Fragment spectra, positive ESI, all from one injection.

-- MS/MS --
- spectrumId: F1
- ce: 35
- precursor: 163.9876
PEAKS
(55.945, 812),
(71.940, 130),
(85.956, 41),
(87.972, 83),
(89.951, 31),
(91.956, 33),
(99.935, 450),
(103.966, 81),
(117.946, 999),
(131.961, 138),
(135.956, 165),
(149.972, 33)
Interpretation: Likely inorganic or metal-containing ion. The spectrum may be mixed. Retention 873 s.

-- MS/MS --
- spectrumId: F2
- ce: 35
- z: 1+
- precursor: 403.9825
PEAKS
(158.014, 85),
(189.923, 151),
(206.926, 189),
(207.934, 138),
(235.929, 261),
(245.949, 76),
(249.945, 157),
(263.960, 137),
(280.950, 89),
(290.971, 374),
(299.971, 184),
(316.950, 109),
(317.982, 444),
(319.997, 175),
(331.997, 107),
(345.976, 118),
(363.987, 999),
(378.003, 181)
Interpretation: Likely inorganic or metal-containing ion. Retention 873 s.

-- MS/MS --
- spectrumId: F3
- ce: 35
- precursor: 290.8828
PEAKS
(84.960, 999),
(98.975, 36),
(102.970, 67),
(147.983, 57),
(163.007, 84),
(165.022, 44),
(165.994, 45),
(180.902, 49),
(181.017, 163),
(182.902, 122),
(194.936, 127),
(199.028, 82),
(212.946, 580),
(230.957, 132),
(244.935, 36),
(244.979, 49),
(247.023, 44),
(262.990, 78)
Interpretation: Likely inorganic or metal-containing ion. Retention 872 s.

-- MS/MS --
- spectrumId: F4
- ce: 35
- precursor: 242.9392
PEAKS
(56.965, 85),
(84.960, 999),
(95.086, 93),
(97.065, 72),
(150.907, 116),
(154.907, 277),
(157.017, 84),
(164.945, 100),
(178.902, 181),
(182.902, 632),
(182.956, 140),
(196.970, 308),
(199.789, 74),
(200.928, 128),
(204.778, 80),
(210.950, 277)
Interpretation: Likely inorganic or metal-containing ion. Retention 875 s.

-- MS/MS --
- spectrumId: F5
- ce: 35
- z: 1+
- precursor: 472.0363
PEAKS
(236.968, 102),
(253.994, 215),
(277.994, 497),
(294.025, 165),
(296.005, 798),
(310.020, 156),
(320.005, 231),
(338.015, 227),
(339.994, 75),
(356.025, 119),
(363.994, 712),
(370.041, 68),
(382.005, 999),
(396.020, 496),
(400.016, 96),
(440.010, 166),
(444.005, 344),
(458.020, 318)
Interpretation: Precursor loses C2H4 to 444.005, CH4O to 440.010, C6H8O6 to 296.005. Candidate ion formulas, none certain: C18H18NO10S2+ (100% of fragment height). Under C18H18NO10S2+: assigned ions: 458.020 C17H16NO10S2+, 444.005 C16H14NO10S2+, 440.010 C17H14NO9S2+, 400.016 C15H14NO8S2+, 396.020 C16H14NO7S2+, 382.005 C15H12NO7S2+, 370.041 C15H16NO6S2+, 363.994 C15H10NO6S2+, 356.025 C14H14NO6S2+, 339.994 C13H10NO6S2+. Retention 877 s.

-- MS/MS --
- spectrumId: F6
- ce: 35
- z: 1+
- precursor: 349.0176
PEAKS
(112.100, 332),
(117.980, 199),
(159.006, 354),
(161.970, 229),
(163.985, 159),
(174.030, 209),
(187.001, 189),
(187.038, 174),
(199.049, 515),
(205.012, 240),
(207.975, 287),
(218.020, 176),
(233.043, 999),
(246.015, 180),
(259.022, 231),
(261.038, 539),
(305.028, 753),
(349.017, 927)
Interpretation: Precursor loses CO2 to 305.028. Retention 886 s.

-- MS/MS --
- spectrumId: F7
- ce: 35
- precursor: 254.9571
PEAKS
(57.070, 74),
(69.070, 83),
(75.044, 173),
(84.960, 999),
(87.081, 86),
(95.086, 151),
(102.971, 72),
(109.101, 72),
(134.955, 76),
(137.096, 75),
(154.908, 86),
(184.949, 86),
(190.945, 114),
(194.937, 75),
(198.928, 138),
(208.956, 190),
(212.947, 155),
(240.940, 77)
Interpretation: Unknown. The spectrum may be mixed. Retention 872 s.

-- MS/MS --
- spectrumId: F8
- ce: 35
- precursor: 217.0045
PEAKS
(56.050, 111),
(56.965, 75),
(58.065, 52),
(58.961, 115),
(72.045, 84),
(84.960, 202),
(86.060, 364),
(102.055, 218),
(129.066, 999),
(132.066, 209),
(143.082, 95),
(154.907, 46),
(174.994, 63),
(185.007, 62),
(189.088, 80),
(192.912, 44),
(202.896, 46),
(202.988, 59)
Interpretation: No annotation. The spectrum may be mixed. Retention 875 s.

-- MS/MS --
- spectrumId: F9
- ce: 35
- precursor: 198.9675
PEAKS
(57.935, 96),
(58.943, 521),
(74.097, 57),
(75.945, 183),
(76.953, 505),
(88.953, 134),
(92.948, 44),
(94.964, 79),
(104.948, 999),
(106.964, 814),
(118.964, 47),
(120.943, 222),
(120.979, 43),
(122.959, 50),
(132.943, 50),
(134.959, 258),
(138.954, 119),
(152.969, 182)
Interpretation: Likely inorganic or metal-containing ion. The spectrum may be mixed. Retention 871 s.

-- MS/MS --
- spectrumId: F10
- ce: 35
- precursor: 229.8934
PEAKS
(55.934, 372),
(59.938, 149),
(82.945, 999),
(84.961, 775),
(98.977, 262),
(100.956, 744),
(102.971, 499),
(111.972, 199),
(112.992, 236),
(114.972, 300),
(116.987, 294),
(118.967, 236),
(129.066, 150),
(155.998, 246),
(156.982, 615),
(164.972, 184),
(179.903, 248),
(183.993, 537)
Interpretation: Likely inorganic or metal-containing ion. The spectrum may be mixed. Retention 876 s.

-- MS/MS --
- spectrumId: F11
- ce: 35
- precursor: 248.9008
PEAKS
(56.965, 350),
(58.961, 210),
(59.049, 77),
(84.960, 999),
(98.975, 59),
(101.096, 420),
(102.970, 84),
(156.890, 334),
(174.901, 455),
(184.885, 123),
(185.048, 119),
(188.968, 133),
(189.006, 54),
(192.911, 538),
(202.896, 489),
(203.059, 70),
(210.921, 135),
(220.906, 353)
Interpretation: Likely inorganic or metal-containing ion. The spectrum may be mixed. Retention 867 s.

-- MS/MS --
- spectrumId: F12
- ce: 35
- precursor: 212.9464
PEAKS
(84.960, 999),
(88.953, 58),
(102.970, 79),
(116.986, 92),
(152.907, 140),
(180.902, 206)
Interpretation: Likely inorganic or metal-containing ion. The spectrum may be mixed. Retention 870 s.

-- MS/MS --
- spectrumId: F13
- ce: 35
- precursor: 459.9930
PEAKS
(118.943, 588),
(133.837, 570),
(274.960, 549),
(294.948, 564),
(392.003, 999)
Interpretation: Likely inorganic or metal-containing ion. Retention 872 s.

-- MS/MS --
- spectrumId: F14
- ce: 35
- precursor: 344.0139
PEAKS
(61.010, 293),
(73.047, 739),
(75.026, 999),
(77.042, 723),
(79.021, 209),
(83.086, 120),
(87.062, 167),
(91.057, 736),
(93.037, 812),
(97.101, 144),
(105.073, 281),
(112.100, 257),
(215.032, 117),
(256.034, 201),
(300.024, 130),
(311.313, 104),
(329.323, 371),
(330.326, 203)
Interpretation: Low-mass fragments fit 97.101 C7H13+, 83.086 C6H11+. The spectrum may be mixed. Retention 900 s.

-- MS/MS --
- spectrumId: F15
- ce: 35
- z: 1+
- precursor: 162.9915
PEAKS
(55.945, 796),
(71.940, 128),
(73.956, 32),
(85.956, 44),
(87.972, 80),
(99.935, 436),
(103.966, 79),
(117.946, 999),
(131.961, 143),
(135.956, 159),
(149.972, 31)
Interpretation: Likely inorganic or metal-containing ion. Retention 870 s.

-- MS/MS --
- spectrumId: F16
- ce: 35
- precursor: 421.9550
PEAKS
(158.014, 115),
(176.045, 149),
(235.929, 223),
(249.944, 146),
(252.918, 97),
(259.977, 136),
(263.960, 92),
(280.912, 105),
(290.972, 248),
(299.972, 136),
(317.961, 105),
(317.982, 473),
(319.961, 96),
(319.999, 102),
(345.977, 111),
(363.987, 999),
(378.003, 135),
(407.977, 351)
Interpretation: Likely inorganic or metal-containing ion. The spectrum may be mixed. Retention 878 s.

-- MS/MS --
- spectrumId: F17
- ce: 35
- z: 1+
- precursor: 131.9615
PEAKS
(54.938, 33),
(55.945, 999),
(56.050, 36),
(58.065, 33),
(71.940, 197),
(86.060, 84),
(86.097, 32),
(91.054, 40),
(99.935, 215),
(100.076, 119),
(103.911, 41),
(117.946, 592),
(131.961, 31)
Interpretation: Likely inorganic or metal-containing ion. Retention 872 s.

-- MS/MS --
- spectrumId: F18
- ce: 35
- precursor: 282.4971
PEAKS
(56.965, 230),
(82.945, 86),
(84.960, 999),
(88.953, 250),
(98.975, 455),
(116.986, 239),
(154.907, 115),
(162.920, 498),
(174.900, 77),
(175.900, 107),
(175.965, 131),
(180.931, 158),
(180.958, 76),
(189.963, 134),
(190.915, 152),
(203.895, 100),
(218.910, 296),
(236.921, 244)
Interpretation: Unassigned. Retention 869 s.

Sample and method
Acquired on: Thermo Orbitrap ID-X tribrid
Run type: pooled QC
Run details: material: Blood (plasma); chromatography: Reversed phase; Thermo Accucore C18 (100 2.1mm, 2.6um)
Data set: Metabolomics of COVID patients
